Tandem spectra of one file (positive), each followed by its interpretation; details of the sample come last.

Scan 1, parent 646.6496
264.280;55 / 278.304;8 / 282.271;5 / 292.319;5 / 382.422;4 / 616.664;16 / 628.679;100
Best ion formula, uncertain: C43H84NO2+. This scan alone may not settle the call. Much of the strong signal is not assigned to this ion. tR 1542 s.

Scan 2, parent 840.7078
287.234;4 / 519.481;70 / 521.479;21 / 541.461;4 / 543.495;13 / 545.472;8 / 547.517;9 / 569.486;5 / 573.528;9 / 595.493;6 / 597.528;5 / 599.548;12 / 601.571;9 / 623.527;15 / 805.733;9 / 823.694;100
Best ion formula, uncertain: C53H94NO6+. Class: Glycerolipids. tR 1566 s.
Peaks: 519.481 C37H61N+•; 541.461 C36H61O3+; 595.493 C36H67O6+; 601.571 C44H73+; 623.527 C38H71O6+

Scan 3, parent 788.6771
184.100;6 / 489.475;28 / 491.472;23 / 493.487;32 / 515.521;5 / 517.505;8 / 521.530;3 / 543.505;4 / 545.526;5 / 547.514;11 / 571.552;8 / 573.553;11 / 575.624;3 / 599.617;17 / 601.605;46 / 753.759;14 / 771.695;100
Composition C49H90NO6+; not identified further. This scan alone may not settle the call. tR 1546 s.

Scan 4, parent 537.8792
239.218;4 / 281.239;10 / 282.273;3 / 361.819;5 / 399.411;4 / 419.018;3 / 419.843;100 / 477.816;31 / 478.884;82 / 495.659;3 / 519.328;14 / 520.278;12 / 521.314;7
Reads as inorganic or metal-containing ion. tR 1580 s.

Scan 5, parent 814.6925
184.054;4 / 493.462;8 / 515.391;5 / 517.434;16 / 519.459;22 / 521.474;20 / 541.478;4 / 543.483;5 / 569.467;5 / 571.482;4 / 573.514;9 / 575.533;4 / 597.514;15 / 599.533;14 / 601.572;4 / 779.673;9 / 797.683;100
Best ion formula, uncertain: C51H92NO6+. tR 1554 s.

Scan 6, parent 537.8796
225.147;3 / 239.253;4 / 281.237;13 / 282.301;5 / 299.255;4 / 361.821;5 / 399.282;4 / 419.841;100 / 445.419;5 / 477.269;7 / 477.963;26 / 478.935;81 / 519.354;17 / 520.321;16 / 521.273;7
Reads as inorganic or metal-containing ion. This scan alone may not settle the call. tR 1547 s.

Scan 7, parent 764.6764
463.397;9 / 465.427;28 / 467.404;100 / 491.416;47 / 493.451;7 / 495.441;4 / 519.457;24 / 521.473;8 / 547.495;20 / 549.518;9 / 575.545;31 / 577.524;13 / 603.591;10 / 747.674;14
Composition C47H90NO6+; not identified further. tR 1574 s.

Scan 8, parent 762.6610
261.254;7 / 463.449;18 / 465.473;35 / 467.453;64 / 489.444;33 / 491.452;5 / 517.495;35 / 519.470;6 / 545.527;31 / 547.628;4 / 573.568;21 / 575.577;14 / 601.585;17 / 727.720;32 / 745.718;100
Composition C47H88NO6+; not identified further. This scan alone may not settle the call. tR 1538 s.

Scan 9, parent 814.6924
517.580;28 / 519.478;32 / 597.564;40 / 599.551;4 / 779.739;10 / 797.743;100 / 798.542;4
Composition C51H92NO6+; not identified further. This scan alone may not settle the call. Much of the strong signal is not assigned to this ion. tR 1543 s.

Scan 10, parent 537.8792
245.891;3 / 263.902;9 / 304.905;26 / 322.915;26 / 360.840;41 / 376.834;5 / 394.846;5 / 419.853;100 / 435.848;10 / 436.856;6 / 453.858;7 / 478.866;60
Reads as inorganic or metal-containing ion. tR 1579 s.

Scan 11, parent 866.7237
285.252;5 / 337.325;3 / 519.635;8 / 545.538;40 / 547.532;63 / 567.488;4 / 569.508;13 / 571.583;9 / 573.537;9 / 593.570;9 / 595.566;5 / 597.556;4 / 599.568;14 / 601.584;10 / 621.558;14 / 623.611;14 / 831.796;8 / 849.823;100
Best ion formula, uncertain: C55H96NO6+. tR 1575 s.

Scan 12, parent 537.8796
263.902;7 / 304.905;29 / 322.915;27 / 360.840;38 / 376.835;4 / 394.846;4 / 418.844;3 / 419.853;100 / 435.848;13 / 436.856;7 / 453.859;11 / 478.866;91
Reads as inorganic or metal-containing ion. tR 1546 s.

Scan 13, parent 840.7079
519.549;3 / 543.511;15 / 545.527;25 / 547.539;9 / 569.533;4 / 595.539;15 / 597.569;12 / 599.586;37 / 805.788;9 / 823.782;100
Best ion formula, uncertain: C53H94NO6+. This scan alone may not settle the call. tR 1556 s.

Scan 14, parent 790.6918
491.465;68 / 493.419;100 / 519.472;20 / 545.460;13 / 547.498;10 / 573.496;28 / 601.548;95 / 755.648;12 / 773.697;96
Best ion formula, uncertain: C49H92NO6+. tR 1568 s.

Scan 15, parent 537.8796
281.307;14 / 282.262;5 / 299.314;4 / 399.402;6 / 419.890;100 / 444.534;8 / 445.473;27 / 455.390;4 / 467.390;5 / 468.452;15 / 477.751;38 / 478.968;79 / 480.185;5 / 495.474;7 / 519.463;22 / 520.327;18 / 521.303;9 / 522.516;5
Reads as inorganic or metal-containing ion. This scan alone may not settle the call. tR 1537 s.

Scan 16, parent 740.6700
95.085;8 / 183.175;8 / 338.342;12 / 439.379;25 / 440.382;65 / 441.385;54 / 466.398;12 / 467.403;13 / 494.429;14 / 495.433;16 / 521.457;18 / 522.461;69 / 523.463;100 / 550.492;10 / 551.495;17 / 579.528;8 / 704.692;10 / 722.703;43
Precursor loses HCl to 704.692. Small ions: 95.085 C7H11+. tR 1562 s.

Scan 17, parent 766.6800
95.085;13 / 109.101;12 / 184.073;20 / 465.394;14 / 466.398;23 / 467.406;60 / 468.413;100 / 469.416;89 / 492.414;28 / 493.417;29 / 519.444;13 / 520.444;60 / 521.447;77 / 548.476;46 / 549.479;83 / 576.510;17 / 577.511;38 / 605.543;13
Best ion formula, uncertain: C47H90NO6+. The selected precursor is its M+2 isotope peak. tR 1566 s.

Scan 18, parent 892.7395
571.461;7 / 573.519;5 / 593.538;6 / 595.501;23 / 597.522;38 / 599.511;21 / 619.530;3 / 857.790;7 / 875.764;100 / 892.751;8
Best ion formula, uncertain: C57H98NO6+. This scan alone may not settle the call. Much of the strong signal is not assigned to this ion. tR 1571 s.

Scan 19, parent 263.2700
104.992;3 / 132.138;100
Best ion formula, uncertain: C14H35N2O2+. tR 1550 s.
Peaks: 132.138 C7H18NO+

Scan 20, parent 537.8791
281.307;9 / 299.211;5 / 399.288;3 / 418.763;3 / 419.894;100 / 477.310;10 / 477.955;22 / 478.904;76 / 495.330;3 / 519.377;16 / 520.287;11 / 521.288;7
Reads as inorganic or metal-containing ion. This scan alone may not settle the call. tR 1558 s.

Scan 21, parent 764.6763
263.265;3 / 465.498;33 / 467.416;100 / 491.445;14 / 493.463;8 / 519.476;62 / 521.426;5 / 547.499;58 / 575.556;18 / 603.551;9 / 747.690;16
Composition C47H90NO6+; not identified further. tR 1565 s.

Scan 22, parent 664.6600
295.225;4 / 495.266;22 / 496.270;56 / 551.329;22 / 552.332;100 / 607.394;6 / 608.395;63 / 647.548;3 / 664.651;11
Best ion formula, uncertain: C43H86NO3+. Much of the strong signal is not assigned to this ion. tR 1548 s.

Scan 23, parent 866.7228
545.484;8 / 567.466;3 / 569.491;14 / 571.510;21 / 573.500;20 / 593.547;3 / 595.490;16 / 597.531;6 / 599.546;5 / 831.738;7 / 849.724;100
Best ion formula, uncertain: C55H96NO6+. tR 1564 s.
Peaks: 569.491 C38H65O3+; 571.510 C38H67O3+; 573.500 C41H65O+; 849.724 C55H95NO5+•

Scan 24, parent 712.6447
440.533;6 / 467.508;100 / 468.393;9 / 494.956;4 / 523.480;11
Best ion formula, uncertain: C43H86NO6+. Class: Glycerolipids. tR 1557 s.

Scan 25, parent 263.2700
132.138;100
Best ion formula, uncertain: C14H35N2O2+. tR 1539 s.
Peaks: 132.138 C7H18NO+

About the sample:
Acquired on: LTQ Velos ETD
This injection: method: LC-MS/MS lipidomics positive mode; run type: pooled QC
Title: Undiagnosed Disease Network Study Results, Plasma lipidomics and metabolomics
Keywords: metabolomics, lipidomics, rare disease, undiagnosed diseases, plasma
